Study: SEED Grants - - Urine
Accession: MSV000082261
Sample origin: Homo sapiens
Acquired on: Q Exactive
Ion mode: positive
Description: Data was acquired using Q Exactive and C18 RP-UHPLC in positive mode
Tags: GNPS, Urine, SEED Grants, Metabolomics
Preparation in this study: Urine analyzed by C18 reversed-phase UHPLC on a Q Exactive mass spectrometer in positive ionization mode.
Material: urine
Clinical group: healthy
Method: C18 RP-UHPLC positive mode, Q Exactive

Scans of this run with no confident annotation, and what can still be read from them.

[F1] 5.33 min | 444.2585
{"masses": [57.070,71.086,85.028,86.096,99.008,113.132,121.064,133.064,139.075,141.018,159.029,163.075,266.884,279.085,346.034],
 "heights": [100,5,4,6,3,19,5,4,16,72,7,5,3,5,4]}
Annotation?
Best ion formula, uncertain: C22H38NO8+. (p = 0.79).
Annotated peaks: 57.070 C4H9+; 71.086 C5H11+; 113.132 C8H17+; 121.064 C8H9O+; 133.064 C9H9O+; 139.075 C8H11O2+; 141.018 C6H5O4+; 159.029 C6H7O5+; 163.075 C10H11O2+

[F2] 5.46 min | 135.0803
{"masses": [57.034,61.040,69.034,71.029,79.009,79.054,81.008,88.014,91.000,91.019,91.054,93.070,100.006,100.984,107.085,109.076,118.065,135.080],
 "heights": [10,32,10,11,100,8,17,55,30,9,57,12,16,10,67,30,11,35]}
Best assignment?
Composition C9H11O+; not identified further.

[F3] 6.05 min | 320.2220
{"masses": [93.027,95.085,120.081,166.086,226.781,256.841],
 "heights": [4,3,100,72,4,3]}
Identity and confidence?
Likely Phe-C10:0, CCCCCCCCCC(=O)NC(Cc1ccccc1)C(=O)O (C19H29NO3, [M+H]+). Likely class: Carboxylic acids and derivatives. (p = 0.76).
Annotated peaks: 120.081 C8H10N+ phenylalanine immonium; 166.086 C9H12NO2+ from *NC(Cc1ccccc1)C(=O)O
Ranked candidates for C19H29NO3 [M+H]+: 76% Phe-C10:0, CCCCCCCCCC(=O)NC(Cc1ccccc1)C(=O)O; 24% other

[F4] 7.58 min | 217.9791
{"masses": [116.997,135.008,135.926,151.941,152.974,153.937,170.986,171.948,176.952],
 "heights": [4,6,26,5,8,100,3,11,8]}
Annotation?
Likely inorganic or metal-containing ion. (p = 0.80)

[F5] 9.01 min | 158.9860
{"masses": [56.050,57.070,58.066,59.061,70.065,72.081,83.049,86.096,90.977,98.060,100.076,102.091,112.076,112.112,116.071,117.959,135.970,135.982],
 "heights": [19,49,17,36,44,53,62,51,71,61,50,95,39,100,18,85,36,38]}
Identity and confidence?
Likely inorganic or metal-containing ion. This scan alone may not settle the call. (p = 0.78)

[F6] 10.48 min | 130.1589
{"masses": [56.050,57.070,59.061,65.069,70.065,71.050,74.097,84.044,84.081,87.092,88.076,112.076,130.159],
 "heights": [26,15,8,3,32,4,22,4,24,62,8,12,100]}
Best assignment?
Composition C8H20N+; not identified further.
